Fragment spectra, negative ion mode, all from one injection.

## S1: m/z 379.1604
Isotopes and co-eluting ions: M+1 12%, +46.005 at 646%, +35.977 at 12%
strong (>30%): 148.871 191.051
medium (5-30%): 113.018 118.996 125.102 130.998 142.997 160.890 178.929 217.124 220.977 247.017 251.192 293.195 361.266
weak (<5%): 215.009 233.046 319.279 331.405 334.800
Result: Tentative composition C16H27O10-. Some main peaks are unassigned, so the spectrum may be mixed. Retention time: 35.5 min. Collision energy 35.

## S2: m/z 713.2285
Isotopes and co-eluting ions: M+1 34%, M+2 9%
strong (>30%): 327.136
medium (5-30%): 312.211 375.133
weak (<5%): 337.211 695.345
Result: Tentative formulas, best first: C37H37N4O9S- (score 0.11, explains 93%). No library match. Retention time: 35.2 min. Collision energy 35.

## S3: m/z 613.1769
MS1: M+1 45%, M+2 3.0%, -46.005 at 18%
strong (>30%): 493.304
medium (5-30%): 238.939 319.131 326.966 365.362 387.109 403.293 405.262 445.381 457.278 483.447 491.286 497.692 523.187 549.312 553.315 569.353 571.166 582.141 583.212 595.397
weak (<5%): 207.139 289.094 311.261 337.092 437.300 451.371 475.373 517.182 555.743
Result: Tentative composition C27H33O16-. Some main peaks are unassigned, so the spectrum may be mixed. Retention time: 34.5 min. Collision energy 35.

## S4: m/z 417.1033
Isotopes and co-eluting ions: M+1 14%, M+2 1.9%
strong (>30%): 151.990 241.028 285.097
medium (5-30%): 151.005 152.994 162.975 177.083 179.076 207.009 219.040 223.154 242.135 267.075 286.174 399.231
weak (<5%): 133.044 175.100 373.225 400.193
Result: Tentative formulas, best first: C13H27N2O7P2S- (score 0.22, explains 87%). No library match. Retention time: 34.8 min. Collision energy 35.

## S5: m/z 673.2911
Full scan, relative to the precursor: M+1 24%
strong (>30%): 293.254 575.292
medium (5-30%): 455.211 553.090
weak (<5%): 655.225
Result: Tentative formulas, best first: C32H51O11P2- (score 0.69, explains 68%). If right, neutral C32H52O11P2, [M-H]-. Under C32H51O11P2-: fragment formulas: 575.292 C28H49O8P2-, 455.211 C23H37O5P2-. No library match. Retention time: 35.5 min. Collision energy 35.

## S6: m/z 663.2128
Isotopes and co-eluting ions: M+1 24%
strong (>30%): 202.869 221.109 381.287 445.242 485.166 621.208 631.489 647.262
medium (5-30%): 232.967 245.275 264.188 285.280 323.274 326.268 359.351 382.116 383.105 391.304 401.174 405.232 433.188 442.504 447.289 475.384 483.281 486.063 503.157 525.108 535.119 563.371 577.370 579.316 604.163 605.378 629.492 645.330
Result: Tentative composition C28H39O18-. Some main peaks are unassigned, so the spectrum may be mixed. Retention time: 34.4 min. Collision energy 35.

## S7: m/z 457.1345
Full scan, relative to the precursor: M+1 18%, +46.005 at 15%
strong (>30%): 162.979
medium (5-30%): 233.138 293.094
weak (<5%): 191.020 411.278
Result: Tentative formulas, best first: C14H26N4O11P- (score 0.09, explains 71%). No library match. Retention time: 35.3 min. Collision energy 35.

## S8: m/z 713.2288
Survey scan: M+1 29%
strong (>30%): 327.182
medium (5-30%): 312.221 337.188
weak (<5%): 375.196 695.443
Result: Tentative formulas, best first: C26H42N4O17P- (score 0.60, explains 91%). If right, neutral C26H43N4O17P, [M-H]-. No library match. Retention time: 35.2 min. Collision energy 35.

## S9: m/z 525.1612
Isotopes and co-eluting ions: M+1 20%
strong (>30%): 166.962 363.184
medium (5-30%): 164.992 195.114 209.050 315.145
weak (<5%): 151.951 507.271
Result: Tentative composition C24H29O13-. A better scan would help confirm this. Retention time: 34.6 min. Collision energy 35.

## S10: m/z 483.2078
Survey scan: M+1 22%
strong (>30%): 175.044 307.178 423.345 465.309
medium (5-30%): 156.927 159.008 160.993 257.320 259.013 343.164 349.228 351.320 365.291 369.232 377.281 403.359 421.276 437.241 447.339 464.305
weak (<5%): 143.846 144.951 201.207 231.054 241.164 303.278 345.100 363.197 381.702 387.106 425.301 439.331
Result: Tentative composition C20H35O13-. Some main peaks are unassigned, so the spectrum may be mixed. Retention time: 35.3 min. Collision energy 35.

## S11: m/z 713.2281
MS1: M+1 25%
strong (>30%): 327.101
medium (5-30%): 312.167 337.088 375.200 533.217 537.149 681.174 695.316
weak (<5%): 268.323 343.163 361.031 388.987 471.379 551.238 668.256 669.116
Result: Tentative formulas, best first: C24H47N2O18P2- (score 0.10, explains 71%). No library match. Retention time: 35.6 min. Collision energy 35.

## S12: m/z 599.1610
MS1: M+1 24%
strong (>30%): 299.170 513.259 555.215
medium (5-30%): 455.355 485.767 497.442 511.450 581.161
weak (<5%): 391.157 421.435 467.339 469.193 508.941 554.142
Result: Tentative composition C26H31O16-. Some main peaks are unassigned, so the spectrum may be mixed. Retention time: 34.6 min. Collision energy 35.

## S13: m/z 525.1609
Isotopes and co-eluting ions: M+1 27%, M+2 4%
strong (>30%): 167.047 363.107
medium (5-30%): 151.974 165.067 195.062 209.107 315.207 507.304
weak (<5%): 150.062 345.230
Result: Tentative composition C24H29O13-. Retention time: 34.6 min. Collision energy 35.

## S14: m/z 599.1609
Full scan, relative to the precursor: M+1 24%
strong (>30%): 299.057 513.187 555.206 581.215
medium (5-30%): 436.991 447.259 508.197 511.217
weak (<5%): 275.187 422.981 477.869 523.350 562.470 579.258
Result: Tentative composition C26H31O16-. Some main peaks are unassigned, so the spectrum may be mixed. Retention time: 34.6 min. Collision energy 35.

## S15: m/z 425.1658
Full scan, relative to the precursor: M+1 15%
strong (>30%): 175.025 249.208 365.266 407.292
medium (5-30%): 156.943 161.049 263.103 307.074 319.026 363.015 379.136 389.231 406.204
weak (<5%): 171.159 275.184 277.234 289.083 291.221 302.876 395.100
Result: Tentative composition C17H29O12-. Some main peaks are unassigned, so the spectrum may be mixed. Retention time: 35.1 min. Collision energy 35.

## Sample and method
Listed for the study as a whole: Petroselinum crispum, blank sample
MS platform: LTQ-FT (Thermo Fisher Scientific)
Run details: cultivar: Paramount; organism: Petroselinum crispum; treatment: cultivation shelf grown, 15N labeled; tissue: root
Project: LC-MS analysis of parsley
Accession: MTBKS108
